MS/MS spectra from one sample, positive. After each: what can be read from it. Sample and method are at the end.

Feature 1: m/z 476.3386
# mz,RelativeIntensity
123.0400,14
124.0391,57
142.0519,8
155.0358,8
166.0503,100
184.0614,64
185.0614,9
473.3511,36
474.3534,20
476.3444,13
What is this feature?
Best ion formula, uncertain: C28H46NO5+. Another ion of the same compound would help confirm this. Estimated probability 0.62. Observed at 486 s.
Peak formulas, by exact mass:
- m/z 124.0391 C6H6NO2+
- m/z 166.0503 C8H8NO3+
- m/z 184.0614 C8H10NO4+

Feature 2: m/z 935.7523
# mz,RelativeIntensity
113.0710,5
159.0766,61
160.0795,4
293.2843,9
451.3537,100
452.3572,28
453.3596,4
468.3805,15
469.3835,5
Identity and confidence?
C52H99N6O8+; most likely C26H49N3O4 as [2M+H]+. No structure assigned. Another ion of the same compound would help confirm this. Estimated probability 0.76. Observed at 489 s.
Peak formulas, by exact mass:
- m/z 113.0710 C5H9N2O+
- m/z 159.0766 C6H11N2O3+
- m/z 293.2843 C20H37O+
- m/z 468.3805 C26H50N3O4+

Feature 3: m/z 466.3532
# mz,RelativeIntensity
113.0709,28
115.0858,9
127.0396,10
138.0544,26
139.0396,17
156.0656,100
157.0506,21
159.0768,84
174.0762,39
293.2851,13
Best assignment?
Best ion formula, uncertain: C27H48NO5+. Estimated probability 0.80. Observed at 492 s.
Peak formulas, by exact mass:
- m/z 127.0396 C6H7O3+
- m/z 138.0544 C7H8NO2+
- m/z 139.0396 C7H7O3+
- m/z 156.0656 C7H10NO3+
- m/z 174.0762 C7H12NO4+

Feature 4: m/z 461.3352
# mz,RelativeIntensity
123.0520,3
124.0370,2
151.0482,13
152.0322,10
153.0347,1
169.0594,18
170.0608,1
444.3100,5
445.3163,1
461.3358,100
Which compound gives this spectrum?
C25H46N2NaO4+; most likely C25H46N2O4 as [M+Na]+. No structure assigned. Likely class: Carboxylic acids and derivatives. Estimated probability 0.98. Observed at 492 s.
Peak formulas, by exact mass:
- m/z 123.0520 C4H8N2NaO+
- m/z 124.0370 C4H7NNaO2+
- m/z 151.0482 C5H8N2NaO2+
- m/z 152.0322 C5H7NNaO3+
- m/z 444.3100 C25H43NNaO4+ loss of NH3
- m/z 461.3358 C25H46N2NaO4+ precursor

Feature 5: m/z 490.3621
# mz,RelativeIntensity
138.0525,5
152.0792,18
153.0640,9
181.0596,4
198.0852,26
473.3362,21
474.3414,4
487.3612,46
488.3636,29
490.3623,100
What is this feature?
C26H49N3NaO4+; most likely C26H49N3O4 as [M+Na]+. No structure assigned. Likely class: Carboxylic acids and derivatives. Estimated probability 0.93. Observed at 489 s.
Peak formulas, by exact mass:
- m/z 138.0525 C5H9NNaO2+
- m/z 152.0792 C5H11N3NaO+
- m/z 153.0640 C5H10N2NaO2+
- m/z 198.0852 C6H13N3NaO3+
- m/z 473.3362 C26H46N2NaO4+ loss of NH3
- m/z 490.3623 C26H49N3NaO4+ precursor

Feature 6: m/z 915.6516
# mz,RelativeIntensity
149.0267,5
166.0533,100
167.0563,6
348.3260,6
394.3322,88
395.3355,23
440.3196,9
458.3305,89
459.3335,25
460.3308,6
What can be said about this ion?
Best ion formula, uncertain: C50H95N2O8S2+. Another ion of the same compound would help confirm this. Estimated probability 0.60. Observed at 498 s.
Peak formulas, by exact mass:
- m/z 149.0267 C5H9O3S+
- m/z 166.0533 C5H12NO3S+
- m/z 348.3260 C23H42NO+
- m/z 394.3322 C24H44NO3+
- m/z 440.3196 C25H46NO3S+
- m/z 458.3305 C25H48NO4S+

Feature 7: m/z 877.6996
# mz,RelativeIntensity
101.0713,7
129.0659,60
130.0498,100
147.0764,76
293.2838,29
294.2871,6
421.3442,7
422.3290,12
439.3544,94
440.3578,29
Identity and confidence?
C50H93N4O8+; most likely C25H46N2O4 as [2M+H]+. No structure assigned. Likely class: Carboxylic acids and derivatives. Another ion of the same compound would help confirm this. Estimated probability 0.81. Observed at 494 s.
Peak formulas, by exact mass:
- m/z 101.0713 C4H9N2O+
- m/z 129.0659 C5H9N2O2+
- m/z 130.0498 C5H8NO3+
- m/z 147.0764 C5H11N2O3+
- m/z 293.2838 C20H37O+
- m/z 422.3290 C28H42N2O+•
- m/z 439.3544 C25H47N2O4+

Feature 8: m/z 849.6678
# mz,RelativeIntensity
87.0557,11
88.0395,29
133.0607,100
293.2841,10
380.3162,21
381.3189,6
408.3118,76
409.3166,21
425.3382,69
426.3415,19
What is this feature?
C48H89N4O8+; most likely C24H44N2O4 as [2M+H]+. No structure assigned. Another ion of the same compound would help confirm this. Estimated probability 0.77. Observed at 495 s.
Peak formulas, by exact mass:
- m/z 87.0557 C3H7N2O+
- m/z 88.0395 C3H6NO2+
- m/z 133.0607 C4H9N2O3+
- m/z 293.2841 C20H37O+
- m/z 380.3162 C23H42NO3+
- m/z 408.3118 C24H42NO4+
- m/z 425.3382 C24H45N2O4+

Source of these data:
Acquired on: maXis
Preparation in this study: Fatty acids chemically coupled to amines; crude mixtures analysed by LC-MS/MS on a Bruker maXis Q-ToF in positive mode, Kinetex polar C18 column, water/acetonitrile with 0.1% formic acid gradient.
Run type: standard
Method: LC-MS/MS positive mode, maXis Q-ToF
Material: synthetic N-acyl amide mixture from C20:1 fatty acid
Title: Synthetic mixtures of acyl amides
Repository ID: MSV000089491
